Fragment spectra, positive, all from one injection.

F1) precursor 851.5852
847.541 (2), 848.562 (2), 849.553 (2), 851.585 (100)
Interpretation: Composition C46H84NaO12+; not identified further. Another ion of the same compound would help confirm this. Retention time: 9.4 min.

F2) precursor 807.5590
227.199 (2, C14H27O2+), 228.203 (1), 807.560 (100, C44H80NaO11+ precursor)
Interpretation: [M+Na]+ of C44H80O11; probably CCCCCCCCCCCC(=O)OCCOCCOCCOCCOCCOCCOCCOCCOCCOc1ccc(CCCCCCCC)cc1 or a near isomer. Another ion of the same compound would help confirm this. Confidence 0.70. Retention time: 9.4 min.

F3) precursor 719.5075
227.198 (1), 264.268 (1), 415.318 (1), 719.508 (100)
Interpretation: Composition C40H72NaO9+; not identified further. Another ion of the same compound would help confirm this. Retention time: 9.5 min.

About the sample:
Species: Homo sapiens
Mass spectrometer: maXis
Preparation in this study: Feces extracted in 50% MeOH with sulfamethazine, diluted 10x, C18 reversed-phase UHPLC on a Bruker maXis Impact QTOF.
This injection: material: feces; method: C18 RP-UHPLC, Bruker maXis Impact; treatment: with buffer; extract: 50% methanol; clinical group: HIV infection with opioid and methamphetamine addiction
Study: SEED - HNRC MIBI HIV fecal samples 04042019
Tags: CMI, SEED, HIV, fecal, Human
